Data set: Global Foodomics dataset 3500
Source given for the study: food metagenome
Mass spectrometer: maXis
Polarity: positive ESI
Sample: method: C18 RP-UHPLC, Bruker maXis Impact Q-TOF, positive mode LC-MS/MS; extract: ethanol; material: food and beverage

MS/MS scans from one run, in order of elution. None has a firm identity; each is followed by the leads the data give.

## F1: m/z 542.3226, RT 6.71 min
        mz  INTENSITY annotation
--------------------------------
   86.0970          5  C5H12N+
   95.0863          4   C7H11+
  104.1074          3
  109.1012          4
  119.0839          2
  123.1180          3
  133.1028          2
  146.9823        100 C2H5NaO4P+
  147.9862          4
  164.9931          4 C2H7NaO5P+
  240.0993          5
  263.2396          2
  337.2136          3
  337.2751         74 C21H37O3+
  338.2789         23
  359.2559          6 C21H36NaO3+ (C5H14NO4P lost)
  360.2552          3
  483.2484         73 C23H41NaO7P+ (C3H9N lost)
  484.2519         20
  485.2505          2
  542.3234         31 C26H50NNaO7P+ (precursor)
-> Likely formula C26H50NO7P ([M+Na]+, ion C26H50NNaO7P+). (p = 1.00)

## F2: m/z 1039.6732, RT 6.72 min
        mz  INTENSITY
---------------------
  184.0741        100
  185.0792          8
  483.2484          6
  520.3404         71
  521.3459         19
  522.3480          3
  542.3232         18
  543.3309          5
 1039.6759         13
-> Ion formula probably C52H101N2O14P2+.

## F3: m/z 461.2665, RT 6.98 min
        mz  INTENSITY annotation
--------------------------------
   81.0714          4
   93.0693         11    C7H9+
   95.0852          8   C7H11+
   98.9851          9   H4O4P+
  107.0869          5
  109.1026          5
  119.0866          3
  121.1031          9
  123.1159          5
  127.0155         12 C2H8O4P+
  131.0861          5  C10H11+
  133.1034          7
  135.1162          4
  147.1186          7
  149.1326         10  C11H17+
  155.0097         11
  161.1356          6
  183.0418          9 C5H12O5P+
  261.2266          7
  291.0782          3
  335.2591        100 C21H35O3+ (C2H7O4P lost)
  336.2612         32
  337.2657          5
-> Tentatively CCC=CCC=CCC=CCCCCCCCC(=O)OCC(O)COP(=O)(O)OCC or a related isomer (C23H41O7P, [M+H]+). This scan alone may not settle the call. (p = 0.51).
Possible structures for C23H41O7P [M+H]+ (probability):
0.35 CCC=CCC=CCC=CCCCCCCCC(=O)OCC(O)COP(=O)(O)OCC
0.03 CCC=CCC=CCC=CCCCCCCCC(=O)OC(CO)COP(=O)(O)OCC (in silico)
0.62 not listed

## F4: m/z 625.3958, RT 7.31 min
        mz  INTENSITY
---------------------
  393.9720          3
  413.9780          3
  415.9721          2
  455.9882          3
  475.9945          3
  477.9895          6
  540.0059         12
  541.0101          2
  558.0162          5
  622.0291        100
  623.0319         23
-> Ion formula probably C32H58NaO10+. This ion alone may not settle the call. Some main peaks are unassigned, so the spectrum may be mixed.

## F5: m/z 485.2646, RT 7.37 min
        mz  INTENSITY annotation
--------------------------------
   81.0698          5    C6H9+
   83.0870          3
   95.0866          8   C7H11+
  107.0851          4
  109.1014          4   C8H13+
  111.0802          3
  119.0893          2
  123.1167          3
  133.1008          4
  135.1186          3
  137.1296          2
  147.1182          5  C11H15+
  148.9980        100 C2H7NaO4P+
  149.1331          3
  167.0084          5 C2H9NaO5P+
  223.0334          3
  263.2361          4 C16H32NaO+
  337.2742         78
  338.2791         16
  339.2824          3
  359.2549          6
  485.2630         33 C23H43NaO7P+ (precursor)
-> Tentatively CCCCCC=CCC=CCCCCCCCC(=O)OCC(O)COP(=O)(O)OCC or a related isomer (C23H43O7P, [M+Na]+). (p = 0.52).
Possible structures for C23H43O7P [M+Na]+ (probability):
0.35 CCCCCC=CCC=CCCCCCCCC(=O)OCC(O)COP(=O)(O)OCC
0.07 CCCCCC=CCC=CCCCCCCCC(=O)OCC(O)COP(=O)(OC)OC (in silico)
0.58 not listed

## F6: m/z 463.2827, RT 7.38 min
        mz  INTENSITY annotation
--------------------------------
   81.0698          4
   93.0700          4    C7H9+
   95.0862          9   C7H11+
   98.9848         11   H4O4P+
  107.0876          2
  109.1024          5   C8H13+
  119.0880          3
  121.1017          4
  123.1167          4   C9H15+
  127.0157         12 C2H8O4P+
  133.1015          4
  137.1320          3
  147.1173          3
  149.1305          2
  155.0116          9 C3H8O5P+
  161.1337          3
  175.1497          3
  183.0419          8 C5H12O5P+
  201.0531          4 C5H14O6P+
  245.2272          2
  263.2383          6 C18H31O+
  337.2748        100 C21H37O3+ (C2H7O4P lost)
  338.2789         22
  339.2814          3
-> Tentatively CCCCCC=CCC=CCCCCCCCC(=O)OCC(O)COP(=O)(O)OCC or a related isomer (C23H43O7P, [M+H]+). (p = 0.53).
Possible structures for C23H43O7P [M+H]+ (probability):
0.41 CCCCCC=CCC=CCCCCCCCC(=O)OCC(O)COP(=O)(O)OCC
0.05 CCCCCC=CCC=CCCCCCCCC(=O)OC(CO)COP(=O)(O)OCC (in silico)
0.54 not listed

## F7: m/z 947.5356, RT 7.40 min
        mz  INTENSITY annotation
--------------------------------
  148.9984         31 C2H7NaO4P+
  337.2779         13
  338.2729          3
  359.2655          3
  485.2653        100
  486.2664         36
  487.2775          5
  507.2484          5
-> Ion formula probably C46H86NaO14P2+. (p = 0.85)

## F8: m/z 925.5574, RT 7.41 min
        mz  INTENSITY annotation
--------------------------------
  183.0433         11 C5H12O5P+
  301.1438         17 C18H21O4+
  302.1432          5
  337.2746        100 C21H37O3+
  338.2775         30
  339.2762          5
  507.2449         13
  508.2519          6
-> Likely formula C23H43O7P ([2M+H]+, ion C46H87O14P2+). This ion alone may not settle the call. (p = 0.85)

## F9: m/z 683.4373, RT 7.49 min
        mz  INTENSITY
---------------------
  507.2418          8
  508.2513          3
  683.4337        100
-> Ion formula probably C35H64NaO11+. This ion alone may not settle the call.

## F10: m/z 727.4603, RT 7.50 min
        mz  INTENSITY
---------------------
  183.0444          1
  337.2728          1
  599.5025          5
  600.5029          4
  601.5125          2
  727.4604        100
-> Ion formula probably C37H68NaO12+. This ion alone may not settle the call.

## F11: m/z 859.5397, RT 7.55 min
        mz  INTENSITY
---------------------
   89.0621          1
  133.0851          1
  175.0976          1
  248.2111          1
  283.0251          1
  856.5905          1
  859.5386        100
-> Ion formula probably C45H80O13P+. This scan alone may not settle the call.

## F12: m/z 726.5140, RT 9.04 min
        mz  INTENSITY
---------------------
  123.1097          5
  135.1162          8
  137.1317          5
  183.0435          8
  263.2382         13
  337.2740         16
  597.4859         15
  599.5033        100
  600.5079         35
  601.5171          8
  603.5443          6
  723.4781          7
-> Tentative formulas, best first: C38H73NNaO10+ 0.20.

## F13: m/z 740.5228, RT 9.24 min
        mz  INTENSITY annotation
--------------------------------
  120.9661          4
  170.9807          4
  184.0763          3
  306.2795        100 C20H36NO+
  307.2835         28
  337.2745         42 C21H37O3+
  338.2789          8
  465.2415          7
  599.5056         15 C39H67O4+ (C2H8NO4P lost)
  600.5130          5 C35H71NO4P+ (C6H4O4 lost)
  602.5120          5
-> Tentatively LNAPE 18:2/N-18:2, CCCCCC=CCC=CCCCCCCCC(=O)NCCOP(=O)(O)OCC(O)COC(=O)CCCCCCCC=CCC=CCCCCC or a related isomer (C41H74NO8P, [M+H]+). (p = 0.65).
Possible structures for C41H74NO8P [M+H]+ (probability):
0.65 LNAPE 18:2/N-18:2, CCCCCC=CCC=CCCCCCCCC(=O)NCCOP(=O)(O)OCC(O)COC(=O)CCCCCCCC=CCC=CCCCCC
0.35 not listed

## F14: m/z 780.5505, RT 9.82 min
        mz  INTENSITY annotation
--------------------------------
   86.0974          6  C5H12N+
   97.1022          2
  146.9817         77 C2H5NaO4P+
  147.9883          2
  164.9922          5 C2H7NaO5P+
  184.0739         27
  185.0723          3
  239.2376          3
  263.2358          3
  441.2431          3
  465.2408          6 C23H39NaO6P+
  466.2442          3
  524.3179          2
  575.5062         33 C37H67O4+
  576.5093         17
  577.5118          3
  597.4857         71
  598.4898         34
  599.4934          9
  645.5364          4
  721.4791         66 C39H71NaO8P+ (C3H9N lost)
  722.4824         30
  723.4861          8
  739.5051          3
  777.5404          3
  778.5567          4
  780.5533        100 C42H80NNaO8P+ (precursor)
-> Likely formula C42H80NO8P ([M+Na]+, ion C42H80NNaO8P+). (p = 0.74)

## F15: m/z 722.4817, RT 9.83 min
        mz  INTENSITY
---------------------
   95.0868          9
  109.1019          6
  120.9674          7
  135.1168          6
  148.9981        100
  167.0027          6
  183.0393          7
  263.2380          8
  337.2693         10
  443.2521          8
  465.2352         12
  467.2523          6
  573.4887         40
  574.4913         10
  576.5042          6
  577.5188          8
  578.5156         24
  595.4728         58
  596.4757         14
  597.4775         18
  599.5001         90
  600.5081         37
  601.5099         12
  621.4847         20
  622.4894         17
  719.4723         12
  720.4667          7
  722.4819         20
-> Likely formula C39H71O8P ([M+Na]+, ion C39H71NaO8P+). The selected precursor is its M+1 isotope peak. (p = 0.80)

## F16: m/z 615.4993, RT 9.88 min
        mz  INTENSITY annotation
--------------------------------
   93.0701          6    C7H9+
   95.0859          9   C7H11+
  109.1010         11   C8H13+
  119.0842          5
  121.1005         13
  123.1179          6   C9H15+
  133.1018         16  C10H13+
  135.1166         12  C10H15+
  137.1327          5  C10H17+
  147.1173          7  C11H15+
  149.1330         14  C11H17+
  159.1206          5
  163.1502         10
  175.1460          5
  259.2065         11 C18H27O+
  261.2227         17 C18H29O+
  315.2739          6
  335.2578         30 C21H35O3+
  336.2645         12
  337.2726         41
  338.2764          9
  339.2829          9
  523.4525         12 C36H59O2+ (C3H8O3 lost)
  531.4055          6 C33H55O5+ (C6H12 lost)
  541.4634         10 C36H61O3+ (C3H6O2 lost)
  597.4965         21
  598.4938          9
  615.4989        100 C39H67O5+ (precursor)
-> The ion is C39H67O5+. (p = 1.00)

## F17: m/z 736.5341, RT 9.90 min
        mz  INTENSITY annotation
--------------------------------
  164.0091          1 C6H5NaO4+•
  482.3080          1 C24H45NNaO7+
  483.3142          1
  575.4971          1
  597.4857          1 C37H66NaO4+ (C3H9NO5 lost)
  695.4650          1
  736.5342        100 C40H75NNaO9+ (precursor)
-> Ion formula probably C40H75NNaO9+. This scan alone may not settle the call. (p = 0.73)

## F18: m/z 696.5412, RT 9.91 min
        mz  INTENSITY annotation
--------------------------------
   93.0706          7    C7H9+
   97.1020          4   C7H13+
  148.9984          6
  149.1328          7  C11H17+
  183.0414          7
  245.2273          6  C18H29+
  250.2526          9 C17H32N+
  262.2536        100 C18H32N+
  263.2519         26
  272.2585          5 C16H34NO2+
  280.2636          5 C18H34NO+
  337.2706          7
  516.4784         15 C34H62NO2+ (C6H12O6 lost)
  517.4851         10 C31H65O5+ (C9H9NO3 lost)
  518.4974          9 C34H64NO2+ (C6H10O6 lost)
  573.4885         43 C37H65O4+ (C3H9NO4 lost)
  574.4904         17
  575.5073         10 C37H67O4+ (C3H7NO4 lost)
  595.4724          9 C39H63O4+ (CH11NO4 lost)
  596.4727          6
  597.4878         10 C39H65O4+ (CH9NO4 lost)
  598.4865          8 C38H64NO4+ (C2H10O4 lost)
  599.4977         28
  600.5146          8
  693.4569          6
  694.4592          6
  696.5421          5 C40H74NO8+ (precursor)
-> Tentatively the lipid HexCer 34:3;O2 (C40H73NO8, [M+H]+). (p = 0.62)

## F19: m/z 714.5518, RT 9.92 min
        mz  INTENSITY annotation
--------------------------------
   95.0859          2
  107.0858          2
  233.2277          4  C17H29+
  239.2395          3
  245.2263          6  C18H29+
  250.2528         11 C17H32N+
  251.2561          2
  254.2475          2
  262.2534        100 C18H32N+
  263.2557         21
  264.2583          2
  272.2599          4 C16H34NO2+
  280.2636         13 C18H34NO+
  281.2670          2
  306.2798          2
  504.4763          5
  516.4779         19 C34H62NO2+ (C6H14O7 lost)
  517.4827          7
  518.4942          5 C34H64NO2+ (C6H12O7 lost)
  534.4885         12 C34H64NO3+ (C6H12O6 lost)
  535.4922          7
  575.5032         44 C37H67O4+ (C3H9NO5 lost)
  576.5071         17
  577.5149          3
  696.5414          4 C40H74NO8+ (H2O lost)
  697.5424          3
-> Tentatively the lipid HexCer 34:2;O3 (C40H75NO9, [M+H]+). (p = 0.54)
